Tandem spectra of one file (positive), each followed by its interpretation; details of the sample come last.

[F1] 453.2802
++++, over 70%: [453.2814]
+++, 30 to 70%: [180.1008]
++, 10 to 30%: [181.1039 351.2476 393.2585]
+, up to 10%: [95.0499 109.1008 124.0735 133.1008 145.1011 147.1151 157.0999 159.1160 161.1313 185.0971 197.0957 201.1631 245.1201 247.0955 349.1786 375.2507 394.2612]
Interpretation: Neutral losses: C2H4O2 to 393.2585. By mass alone: 161.1313 C12H17+, 159.1160 C12H15+, 145.1011 C11H13+, 133.1008 C10H13+, 109.1008 C8H13+. It comes off at 6.4 min.

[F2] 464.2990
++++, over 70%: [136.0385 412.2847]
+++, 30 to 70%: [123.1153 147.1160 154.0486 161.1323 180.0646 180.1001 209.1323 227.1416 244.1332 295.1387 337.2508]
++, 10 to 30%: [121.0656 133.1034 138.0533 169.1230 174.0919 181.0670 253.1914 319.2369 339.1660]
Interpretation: Fragments: 154.0486 C7H8NO3+, 136.0385 C7H6NO2+. Ion formula probably C26H42NO6+. Estimated probability 0.81. It comes off at 6.5 min.

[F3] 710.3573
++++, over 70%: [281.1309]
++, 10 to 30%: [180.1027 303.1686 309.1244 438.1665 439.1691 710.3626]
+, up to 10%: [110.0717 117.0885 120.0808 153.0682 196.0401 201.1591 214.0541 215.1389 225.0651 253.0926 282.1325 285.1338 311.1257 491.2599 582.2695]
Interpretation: By mass alone: 120.0808 C8H10N+. It comes off at 6.5 min.

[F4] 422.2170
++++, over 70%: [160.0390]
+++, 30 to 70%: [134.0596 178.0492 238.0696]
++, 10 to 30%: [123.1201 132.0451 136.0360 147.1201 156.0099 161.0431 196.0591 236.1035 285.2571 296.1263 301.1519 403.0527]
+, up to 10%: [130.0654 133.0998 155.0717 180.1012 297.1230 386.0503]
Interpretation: By mass alone: 133.0998 C10H13+, 130.0654 C9H8N+. It comes off at 6.6 min.

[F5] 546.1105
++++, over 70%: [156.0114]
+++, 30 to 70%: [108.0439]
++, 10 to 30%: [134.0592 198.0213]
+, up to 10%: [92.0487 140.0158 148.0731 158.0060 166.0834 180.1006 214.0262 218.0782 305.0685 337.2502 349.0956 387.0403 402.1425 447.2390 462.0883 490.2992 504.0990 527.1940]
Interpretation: Ion formula probably C27H20N3O10+. A better scan would help confirm this. Some main peaks are unassigned, so the spectrum may be mixed. It comes off at 6.6 min.

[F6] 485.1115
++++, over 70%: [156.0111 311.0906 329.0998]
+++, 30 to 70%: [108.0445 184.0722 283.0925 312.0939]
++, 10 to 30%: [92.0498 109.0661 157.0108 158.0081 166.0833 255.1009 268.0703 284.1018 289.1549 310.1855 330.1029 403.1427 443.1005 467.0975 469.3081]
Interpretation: Neutral losses: C2H2O to 443.1005. By mass alone: 108.0445 C6H6NO+, 92.0498 C6H6N+. It comes off at 6.7 min.

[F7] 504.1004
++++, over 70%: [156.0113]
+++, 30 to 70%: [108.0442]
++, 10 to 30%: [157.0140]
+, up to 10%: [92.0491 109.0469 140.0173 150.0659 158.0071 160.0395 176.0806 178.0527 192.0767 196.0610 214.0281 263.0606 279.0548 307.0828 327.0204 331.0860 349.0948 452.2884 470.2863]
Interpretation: Fragments: 349.0948 C15H17N4O4S+, 156.0113 C6H6NO2S+, 108.0442 C6H6NO+, 92.0491 C6H6N+. C21H22N5O6S2+; most likely C21H21N5O6S2 as [M+H]+. No structure assigned. Estimated probability 0.81. It comes off at 6.7 min.

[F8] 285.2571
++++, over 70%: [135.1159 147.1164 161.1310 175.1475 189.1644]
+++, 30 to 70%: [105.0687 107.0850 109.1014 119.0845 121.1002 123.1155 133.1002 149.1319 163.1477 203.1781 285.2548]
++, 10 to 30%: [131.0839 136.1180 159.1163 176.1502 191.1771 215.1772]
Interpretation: Fragments: 175.1475 C13H19+, 161.1310 C12H17+, 149.1319 C11H17+, 147.1164 C11H15+, 135.1159 C10H15+, 109.1014 C8H13+. [M+H-2H2O]+ of C21H36O2; a weak lead is pregnanediol, CC(O)C1CCC2C3CCC4CC(O)CCC4(C)C3CCC12C or something close to it. Estimated probability 0.70. It comes off at 6.7 min.
Chance of each structure for C21H36O2 [M+H-2H2O]+: pregnanediol, CC(O)C1CCC2C3CCC4CC(O)CCC4(C)C3CCC12C (0.25); something else (0.75)

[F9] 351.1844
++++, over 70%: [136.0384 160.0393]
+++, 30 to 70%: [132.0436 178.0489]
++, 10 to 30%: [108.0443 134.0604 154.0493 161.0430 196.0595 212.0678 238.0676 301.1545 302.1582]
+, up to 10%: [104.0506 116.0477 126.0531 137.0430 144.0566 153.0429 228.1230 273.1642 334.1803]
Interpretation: By mass alone: 108.0443 C6H6NO+. It comes off at 6.8 min.

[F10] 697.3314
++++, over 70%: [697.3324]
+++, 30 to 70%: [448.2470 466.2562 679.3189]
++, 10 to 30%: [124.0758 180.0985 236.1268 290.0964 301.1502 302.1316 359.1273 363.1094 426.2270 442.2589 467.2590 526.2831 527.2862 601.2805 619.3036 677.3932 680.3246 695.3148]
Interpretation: Ranked ion formulas (unconfirmed): C37H49N2O11+, score 0.16. Neutral losses: H2O to 679.3189. By mass alone: 124.0758 C7H10NO+. It comes off at 7.0 min.

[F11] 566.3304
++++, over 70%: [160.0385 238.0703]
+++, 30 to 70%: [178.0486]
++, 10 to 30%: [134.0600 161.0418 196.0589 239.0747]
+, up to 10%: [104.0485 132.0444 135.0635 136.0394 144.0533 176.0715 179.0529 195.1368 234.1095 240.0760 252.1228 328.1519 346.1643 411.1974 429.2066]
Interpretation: Fragment formulas: 238.0703 C11H12NO5+, 178.0486 C9H8NO3+, 160.0385 C9H6NO2+, 134.0600 C8H8NO+. Ion formula probably C30H48NO9+. Estimated probability 0.64. It comes off at 7.1 min.

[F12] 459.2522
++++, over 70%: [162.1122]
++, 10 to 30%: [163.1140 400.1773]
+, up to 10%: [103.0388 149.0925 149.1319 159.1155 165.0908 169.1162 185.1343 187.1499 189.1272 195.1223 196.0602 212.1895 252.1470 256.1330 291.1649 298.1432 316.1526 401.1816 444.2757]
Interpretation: Neutral losses: C3H9N to 400.1773. By mass alone: 162.1122 C7H16NO3+, 103.0388 C4H7O3+. It comes off at 7.2 min.

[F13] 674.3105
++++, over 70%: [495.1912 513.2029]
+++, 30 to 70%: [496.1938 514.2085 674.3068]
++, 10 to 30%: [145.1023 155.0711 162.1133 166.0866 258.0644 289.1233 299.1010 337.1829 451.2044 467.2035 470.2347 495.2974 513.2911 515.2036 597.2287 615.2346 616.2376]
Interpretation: Neutral losses: C3H9N to 615.2346. By mass alone: 166.0866 C9H12NO2+. It comes off at 7.3 min.

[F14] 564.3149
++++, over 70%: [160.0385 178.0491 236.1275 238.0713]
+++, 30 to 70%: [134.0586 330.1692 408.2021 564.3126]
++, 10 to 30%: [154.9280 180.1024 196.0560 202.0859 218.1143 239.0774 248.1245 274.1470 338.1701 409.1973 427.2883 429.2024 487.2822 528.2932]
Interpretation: Neutral losses: 2 H2O to 528.2932. It comes off at 7.3 min.

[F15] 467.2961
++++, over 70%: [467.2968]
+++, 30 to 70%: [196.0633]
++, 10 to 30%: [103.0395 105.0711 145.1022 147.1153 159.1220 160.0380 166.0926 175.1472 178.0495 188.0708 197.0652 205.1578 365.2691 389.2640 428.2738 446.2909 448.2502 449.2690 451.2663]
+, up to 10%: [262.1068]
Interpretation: Unassigned. It comes off at 7.4 min.

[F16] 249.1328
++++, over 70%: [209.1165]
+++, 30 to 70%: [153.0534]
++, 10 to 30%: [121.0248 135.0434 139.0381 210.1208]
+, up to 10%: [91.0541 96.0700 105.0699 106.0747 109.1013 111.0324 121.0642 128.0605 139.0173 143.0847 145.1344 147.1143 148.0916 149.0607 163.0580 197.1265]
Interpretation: Unassigned. It comes off at 7.5 min.

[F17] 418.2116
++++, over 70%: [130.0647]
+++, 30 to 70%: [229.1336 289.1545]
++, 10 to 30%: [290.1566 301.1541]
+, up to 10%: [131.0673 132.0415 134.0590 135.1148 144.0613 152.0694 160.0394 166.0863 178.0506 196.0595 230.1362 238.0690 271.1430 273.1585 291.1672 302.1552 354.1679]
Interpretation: Main product ions: 289.1545 C16H21N2O3+, 229.1336 C14H17N2O+, 130.0647 C9H8N+. C25H28N3O3+; most likely C25H27N3O3 as [M+H]+. No structure assigned. Estimated probability 0.86. It comes off at 7.5 min.

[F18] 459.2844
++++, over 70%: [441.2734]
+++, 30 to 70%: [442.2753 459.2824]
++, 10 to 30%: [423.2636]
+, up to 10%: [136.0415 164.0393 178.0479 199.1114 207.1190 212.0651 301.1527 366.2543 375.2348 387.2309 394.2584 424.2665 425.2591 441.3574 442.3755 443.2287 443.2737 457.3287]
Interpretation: Main product ions: 441.2734 C26H37N2O4+, 423.2636 C26H35N2O3+, 301.1527 C17H21N2O3+. Ion formula probably C26H39N2O5+. Estimated probability 0.64. It comes off at 7.6 min.

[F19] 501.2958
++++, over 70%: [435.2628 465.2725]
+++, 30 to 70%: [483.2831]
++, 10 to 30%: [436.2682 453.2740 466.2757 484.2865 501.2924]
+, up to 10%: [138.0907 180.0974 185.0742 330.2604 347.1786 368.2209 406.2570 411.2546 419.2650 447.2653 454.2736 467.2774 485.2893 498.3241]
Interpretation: Neutral losses: H2O to 483.2831, 2 H2O to 465.2725. It comes off at 7.7 min.

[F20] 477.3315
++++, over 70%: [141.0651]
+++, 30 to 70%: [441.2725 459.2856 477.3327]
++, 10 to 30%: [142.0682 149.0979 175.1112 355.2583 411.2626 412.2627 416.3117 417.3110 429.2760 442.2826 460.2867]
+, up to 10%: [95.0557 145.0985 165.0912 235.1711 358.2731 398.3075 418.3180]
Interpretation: Ion formula probably C27H45N2O5+. A better scan would help confirm this. Estimated probability 0.78. It comes off at 7.8 min.

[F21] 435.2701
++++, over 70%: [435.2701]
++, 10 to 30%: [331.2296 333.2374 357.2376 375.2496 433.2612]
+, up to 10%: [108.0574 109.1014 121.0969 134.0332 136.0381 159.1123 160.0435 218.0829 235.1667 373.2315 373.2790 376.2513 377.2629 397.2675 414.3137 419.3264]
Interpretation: Assigned ions: 377.2629 C21H38NaO4+, 373.2315 C21H34NaO4+, 357.2376 C21H34NaO3+, 333.2374 C19H34NaO3+. Ion formula probably C23H40NaO6+. It comes off at 7.9 min.

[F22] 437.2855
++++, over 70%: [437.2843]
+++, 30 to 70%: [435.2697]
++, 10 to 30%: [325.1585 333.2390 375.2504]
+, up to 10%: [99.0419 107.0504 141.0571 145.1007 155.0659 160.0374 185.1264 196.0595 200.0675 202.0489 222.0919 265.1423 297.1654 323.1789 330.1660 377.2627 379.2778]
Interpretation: By mass alone: 145.1007 C11H13+. It comes off at 8.0 min.

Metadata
The study covers: Homo sapiens, Rattus norvegicus
Acquired on: maXis
Preparation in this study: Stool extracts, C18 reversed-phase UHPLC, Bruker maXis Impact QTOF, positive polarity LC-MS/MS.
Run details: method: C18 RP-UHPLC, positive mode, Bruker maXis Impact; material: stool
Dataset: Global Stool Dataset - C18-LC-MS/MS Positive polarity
